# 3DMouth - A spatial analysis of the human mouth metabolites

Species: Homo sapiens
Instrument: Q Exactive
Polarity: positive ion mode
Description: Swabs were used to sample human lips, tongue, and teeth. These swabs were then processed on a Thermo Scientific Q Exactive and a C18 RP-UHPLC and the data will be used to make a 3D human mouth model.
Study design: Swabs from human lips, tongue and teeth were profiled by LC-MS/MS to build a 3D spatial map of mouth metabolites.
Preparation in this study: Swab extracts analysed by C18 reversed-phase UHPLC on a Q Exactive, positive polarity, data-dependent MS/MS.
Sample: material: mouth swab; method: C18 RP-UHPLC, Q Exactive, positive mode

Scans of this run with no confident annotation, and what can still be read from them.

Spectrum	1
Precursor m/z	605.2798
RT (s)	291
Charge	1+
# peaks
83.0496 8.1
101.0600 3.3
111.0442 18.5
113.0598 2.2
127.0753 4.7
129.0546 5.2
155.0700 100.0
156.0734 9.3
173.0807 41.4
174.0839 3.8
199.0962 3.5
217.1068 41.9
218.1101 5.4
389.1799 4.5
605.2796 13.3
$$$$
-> Ion C28H45O14+, likely [M+H]+ of C28H44O14; structure open. Estimated probability 0.71.
Assigned peaks: 83.0496 C5H7O+ | 111.0442 C6H7O2+ | 127.0753 C7H11O2+ | 129.0546 C6H9O3+ | 217.1068 C10H17O5+ | 389.1799 C18H29O9+ | 605.2796 precursor

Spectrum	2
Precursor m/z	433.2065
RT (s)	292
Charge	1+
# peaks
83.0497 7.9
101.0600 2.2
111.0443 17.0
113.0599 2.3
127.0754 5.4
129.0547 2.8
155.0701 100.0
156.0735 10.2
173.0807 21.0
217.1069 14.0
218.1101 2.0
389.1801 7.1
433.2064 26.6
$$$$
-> [M+H]+ of C20H32O10; best candidate, uncertain: 1,4,7,14,17,20-hexaoxacyclohexacosane-8,13,21,26-tetrone, O=C1CCCCC(=O)OCCOCCOC(=O)CCCCC(=O)OCCOCCO1. Likely class: Carboxylic acids and derivatives. Estimated probability 0.67.
Structure candidates for C20H32O10 [M+H]+, most likely first: 1,4,7,14,17,20-hexaoxacyclohexacosane-8,13,21,26-tetrone, O=C1CCCCC(=O)OCCOCCOC(=O)CCCCC(=O)OCCOCCO1 67% | something else 33%
Assigned peaks: 83.0497 C5H7O+ | 111.0443 C6H7O2+ | 127.0754 C7H11O2+ | 217.1069 C10H17O5+ | 389.1801 C18H29O9+ loss of C2H4O | 433.2064 precursor

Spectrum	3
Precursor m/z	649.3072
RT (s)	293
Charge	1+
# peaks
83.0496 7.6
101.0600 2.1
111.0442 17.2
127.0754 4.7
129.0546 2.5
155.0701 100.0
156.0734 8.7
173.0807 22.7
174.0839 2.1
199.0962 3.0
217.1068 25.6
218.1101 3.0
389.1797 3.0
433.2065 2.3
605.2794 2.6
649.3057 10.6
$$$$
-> Tentative composition C30H49O15+. Estimated probability 0.66.
Structure candidates for C30H48O15 [M+H]+, most likely first: O=C1CCCCC(=O)OCCOCCOC(=O)CCCCC(=O)OCCOCCOC(=O)CCCCC(=O)OCCOCCO1 (in silico) 22% | something else 78%
Assigned peaks: 83.0496 C5H7O+ | 111.0442 C6H7O2+ | 127.0754 C7H11O2+ | 217.1068 C10H17O5+ | 649.3057 precursor

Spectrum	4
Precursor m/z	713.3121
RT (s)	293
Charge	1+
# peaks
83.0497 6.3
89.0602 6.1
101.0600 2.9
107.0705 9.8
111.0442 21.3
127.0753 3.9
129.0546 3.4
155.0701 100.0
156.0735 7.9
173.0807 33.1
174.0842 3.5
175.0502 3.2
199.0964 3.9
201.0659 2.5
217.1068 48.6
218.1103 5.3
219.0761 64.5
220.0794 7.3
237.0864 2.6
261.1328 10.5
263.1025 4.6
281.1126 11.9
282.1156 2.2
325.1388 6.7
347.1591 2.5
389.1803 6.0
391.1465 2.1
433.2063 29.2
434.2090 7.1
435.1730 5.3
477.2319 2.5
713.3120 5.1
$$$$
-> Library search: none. No confident formula. Fragments with one fitting formula: 107.0705 C4H11O3+, 89.0602 C4H9O2+.

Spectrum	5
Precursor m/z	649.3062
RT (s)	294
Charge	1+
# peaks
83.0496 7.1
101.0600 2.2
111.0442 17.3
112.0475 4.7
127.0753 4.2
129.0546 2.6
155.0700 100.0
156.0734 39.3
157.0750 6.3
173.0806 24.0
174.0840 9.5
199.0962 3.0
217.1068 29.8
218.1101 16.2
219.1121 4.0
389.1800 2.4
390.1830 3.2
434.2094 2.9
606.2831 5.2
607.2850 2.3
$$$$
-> Tentative composition C30H49O15+. Estimated probability 0.66.
Structure candidates for C30H48O15 [M+H]+, most likely first: O=C1CCCCC(=O)OCCOCCOC(=O)CCCCC(=O)OCCOCCOC(=O)CCCCC(=O)OCCOCCO1 (in silico) 22% | something else 78%
Assigned peaks: 83.0496 C5H7O+ | 111.0442 C6H7O2+ | 127.0753 C7H11O2+ | 217.1068 C10H17O5+

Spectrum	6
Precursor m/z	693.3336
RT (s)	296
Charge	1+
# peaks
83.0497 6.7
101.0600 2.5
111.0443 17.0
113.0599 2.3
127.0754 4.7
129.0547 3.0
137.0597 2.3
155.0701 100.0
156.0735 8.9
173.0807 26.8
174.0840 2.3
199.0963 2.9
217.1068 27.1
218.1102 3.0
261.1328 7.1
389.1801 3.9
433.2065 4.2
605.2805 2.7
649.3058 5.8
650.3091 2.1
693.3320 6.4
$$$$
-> Ion C32H53O16+, likely [M+H]+ of C32H52O16; structure open. Estimated probability 0.77.
Assigned peaks: 83.0497 C5H7O+ | 111.0443 C6H7O2+ | 127.0754 C7H11O2+ | 217.1068 C10H17O5+ | 261.1328 C12H21O6+ | 433.2065 C20H33O10+ | 649.3058 C30H49O15+ loss of C2H4O | 693.3320 precursor

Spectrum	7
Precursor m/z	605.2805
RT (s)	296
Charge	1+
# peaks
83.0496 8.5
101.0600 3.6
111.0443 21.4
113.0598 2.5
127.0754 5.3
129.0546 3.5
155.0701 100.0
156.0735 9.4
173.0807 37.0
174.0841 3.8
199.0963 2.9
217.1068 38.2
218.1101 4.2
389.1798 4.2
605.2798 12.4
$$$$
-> Ion C28H45O14+, likely [M+H]+ of C28H44O14; structure open. Estimated probability 0.71.
Assigned peaks: 83.0496 C5H7O+ | 111.0443 C6H7O2+ | 127.0754 C7H11O2+ | 217.1068 C10H17O5+ | 389.1798 C18H29O9+ | 605.2798 precursor

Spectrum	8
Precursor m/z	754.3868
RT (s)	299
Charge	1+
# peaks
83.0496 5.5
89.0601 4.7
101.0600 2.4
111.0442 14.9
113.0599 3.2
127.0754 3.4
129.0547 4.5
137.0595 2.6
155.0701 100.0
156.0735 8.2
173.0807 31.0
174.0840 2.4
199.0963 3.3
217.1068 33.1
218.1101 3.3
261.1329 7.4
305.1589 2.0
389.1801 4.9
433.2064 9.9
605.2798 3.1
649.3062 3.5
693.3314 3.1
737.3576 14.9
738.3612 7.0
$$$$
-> Ion C34H60NO17+, likely [M+NH4]+ of C34H56O17; structure open. Estimated probability 0.85.
Assigned peaks: 83.0496 C5H7O+ | 89.0601 C4H9O2+ | 111.0442 C6H7O2+ | 129.0547 C6H9O3+ | 217.1068 C10H17O5+ | 261.1329 C12H21O6+ | 389.1801 C18H29O9+ | 433.2064 C20H33O10+ | 737.3576 C34H57O17+ loss of NH3

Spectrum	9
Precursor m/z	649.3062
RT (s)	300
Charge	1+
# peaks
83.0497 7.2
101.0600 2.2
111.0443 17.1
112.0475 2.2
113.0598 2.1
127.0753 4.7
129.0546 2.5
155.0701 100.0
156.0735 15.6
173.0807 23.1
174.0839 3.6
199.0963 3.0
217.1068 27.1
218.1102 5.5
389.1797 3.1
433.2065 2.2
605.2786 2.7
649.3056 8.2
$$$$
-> Tentative composition C30H49O15+. Estimated probability 0.66.
Structure candidates for C30H48O15 [M+H]+, most likely first: O=C1CCCCC(=O)OCCOCCOC(=O)CCCCC(=O)OCCOCCOC(=O)CCCCC(=O)OCCOCCO1 (in silico) 22% | something else 78%
Assigned peaks: 83.0497 C5H7O+ | 111.0443 C6H7O2+ | 127.0753 C7H11O2+ | 217.1068 C10H17O5+ | 649.3056 precursor

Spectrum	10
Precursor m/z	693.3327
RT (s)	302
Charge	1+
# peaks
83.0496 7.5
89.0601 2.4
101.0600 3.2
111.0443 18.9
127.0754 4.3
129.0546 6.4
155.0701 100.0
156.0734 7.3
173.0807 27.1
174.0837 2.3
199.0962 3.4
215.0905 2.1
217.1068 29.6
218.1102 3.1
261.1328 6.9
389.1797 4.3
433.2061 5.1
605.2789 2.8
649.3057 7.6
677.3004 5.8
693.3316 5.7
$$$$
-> Ion C32H53O16+, likely [M+H]+ of C32H52O16; structure open. Estimated probability 0.77.
Assigned peaks: 83.0496 C5H7O+ | 111.0443 C6H7O2+ | 127.0754 C7H11O2+ | 129.0546 C6H9O3+ | 217.1068 C10H17O5+ | 261.1328 C12H21O6+ | 389.1797 C18H29O9+ | 433.2061 C20H33O10+ | 649.3057 C30H49O15+ loss of C2H4O | 677.3004 C31H49O16+ loss of CH4 | 693.3316 precursor

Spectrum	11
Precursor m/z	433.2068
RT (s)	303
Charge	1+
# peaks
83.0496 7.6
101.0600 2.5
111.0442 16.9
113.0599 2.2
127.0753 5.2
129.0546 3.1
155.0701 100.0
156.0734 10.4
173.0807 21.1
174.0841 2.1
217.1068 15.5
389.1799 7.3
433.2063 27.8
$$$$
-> [M+H]+ of C20H32O10; best candidate, uncertain: 1,4,7,14,17,20-hexaoxacyclohexacosane-8,13,21,26-tetrone, O=C1CCCCC(=O)OCCOCCOC(=O)CCCCC(=O)OCCOCCO1. Likely class: Carboxylic acids and derivatives. Estimated probability 0.67.
Structure candidates for C20H32O10 [M+H]+, most likely first: 1,4,7,14,17,20-hexaoxacyclohexacosane-8,13,21,26-tetrone, O=C1CCCCC(=O)OCCOCCOC(=O)CCCCC(=O)OCCOCCO1 67% | something else 33%
Assigned peaks: 83.0496 C5H7O+ | 111.0442 C6H7O2+ | 127.0753 C7H11O2+ | 217.1068 C10H17O5+ | 389.1799 C18H29O9+ loss of C2H4O | 433.2063 precursor

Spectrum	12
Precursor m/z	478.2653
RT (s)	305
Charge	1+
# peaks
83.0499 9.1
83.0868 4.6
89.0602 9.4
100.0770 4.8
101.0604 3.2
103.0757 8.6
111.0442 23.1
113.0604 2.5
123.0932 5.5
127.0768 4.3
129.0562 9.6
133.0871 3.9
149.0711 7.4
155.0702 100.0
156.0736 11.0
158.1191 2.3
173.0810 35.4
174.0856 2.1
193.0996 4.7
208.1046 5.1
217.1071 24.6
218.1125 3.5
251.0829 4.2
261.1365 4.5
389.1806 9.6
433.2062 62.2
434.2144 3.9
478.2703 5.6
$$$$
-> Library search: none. No confident formula. Fragments with one fitting formula: 123.0932 C7H11N2+, 89.0602 C4H9O2+.

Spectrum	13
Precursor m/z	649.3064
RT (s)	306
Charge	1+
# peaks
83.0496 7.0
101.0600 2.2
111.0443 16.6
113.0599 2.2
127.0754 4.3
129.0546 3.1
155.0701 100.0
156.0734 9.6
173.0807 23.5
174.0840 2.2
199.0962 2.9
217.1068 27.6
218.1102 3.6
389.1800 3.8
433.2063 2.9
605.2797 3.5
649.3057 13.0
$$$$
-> Tentative composition C30H49O15+. Estimated probability 0.66.
Structure candidates for C30H48O15 [M+H]+, most likely first: O=C1CCCCC(=O)OCCOCCOC(=O)CCCCC(=O)OCCOCCOC(=O)CCCCC(=O)OCCOCCO1 (in silico) 22% | something else 78%
Assigned peaks: 83.0496 C5H7O+ | 111.0443 C6H7O2+ | 127.0754 C7H11O2+ | 217.1068 C10H17O5+ | 649.3057 precursor

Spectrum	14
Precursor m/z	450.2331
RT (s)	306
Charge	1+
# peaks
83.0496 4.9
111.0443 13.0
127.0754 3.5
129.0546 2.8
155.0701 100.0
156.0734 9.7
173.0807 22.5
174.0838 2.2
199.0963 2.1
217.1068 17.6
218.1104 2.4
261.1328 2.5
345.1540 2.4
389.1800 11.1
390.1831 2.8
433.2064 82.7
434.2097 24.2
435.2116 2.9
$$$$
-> Likely 1,4,7,14,17,20-hexaoxacyclohexacosane-8,13,21,26-tetrone, O=C1CCCCC(=O)OCCOCCOC(=O)CCCCC(=O)OCCOCCO1 (C20H32O10, [M+NH4]+). Likely class: Carboxylic acids and derivatives. Estimated probability 0.74.
Structure candidates for C20H32O10 [M+NH4]+, most likely first: 1,4,7,14,17,20-hexaoxacyclohexacosane-8,13,21,26-tetrone, O=C1CCCCC(=O)OCCOCCOC(=O)CCCCC(=O)OCCOCCO1 74% | something else 26%
Assigned peaks: 83.0496 C5H7O+ | 111.0443 C6H7O2+ | 217.1068 C10H17O5+ | 389.1800 C18H29O9+ loss of C2H7NO | 433.2064 C20H33O10+ loss of NH3

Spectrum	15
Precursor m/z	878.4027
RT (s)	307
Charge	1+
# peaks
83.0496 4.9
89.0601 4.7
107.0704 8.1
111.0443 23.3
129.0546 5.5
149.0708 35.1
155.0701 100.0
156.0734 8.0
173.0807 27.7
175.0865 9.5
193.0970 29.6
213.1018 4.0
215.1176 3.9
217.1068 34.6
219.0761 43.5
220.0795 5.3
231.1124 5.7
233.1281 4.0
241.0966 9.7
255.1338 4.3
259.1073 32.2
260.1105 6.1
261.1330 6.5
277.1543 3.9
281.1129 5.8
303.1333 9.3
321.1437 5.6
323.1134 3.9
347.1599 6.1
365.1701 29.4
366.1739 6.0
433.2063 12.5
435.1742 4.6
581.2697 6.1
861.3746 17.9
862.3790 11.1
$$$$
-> Tentative composition C41H60N5O16+. Estimated probability 0.58.
Assigned peaks: 83.0496 C5H7O+ | 89.0601 C4H9O2+ | 107.0704 C4H11O3+ | 111.0443 C6H7O2+ | 129.0546 C6H9O3+ | 149.0708 C8H9N2O+ | 175.0865 C10H11N2O+ | 193.0970 C10H13N2O2+ | 217.1068 C10H17O5+ | 255.1338 C12H19N2O4+ | 861.3746 C41H57N4O16+ loss of NH3 | 862.3790 C40H56N5O16+ loss of CH4

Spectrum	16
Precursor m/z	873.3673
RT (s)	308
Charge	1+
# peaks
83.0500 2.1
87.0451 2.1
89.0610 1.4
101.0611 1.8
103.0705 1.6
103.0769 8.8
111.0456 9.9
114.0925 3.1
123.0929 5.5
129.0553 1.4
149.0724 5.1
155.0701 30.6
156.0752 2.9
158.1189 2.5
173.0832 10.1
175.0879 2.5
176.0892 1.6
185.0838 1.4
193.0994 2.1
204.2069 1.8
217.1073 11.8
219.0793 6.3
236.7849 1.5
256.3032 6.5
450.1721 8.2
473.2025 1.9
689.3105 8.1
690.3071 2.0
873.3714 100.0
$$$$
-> Tentative composition C39H62NaO20+. This ion alone may not settle the call. Estimated probability 0.73.
Assigned peaks: 83.0500 C5H7O+ | 87.0451 C4H7O2+ | 89.0610 C4H9O2+ | 101.0611 C5H9O2+ | 103.0769 C5H11O2+ | 111.0456 C6H7O2+ | 129.0553 C6H9O3+ | 217.1073 C10H17O5+ | 219.0793 C14H12NaO+ | 873.3714 precursor
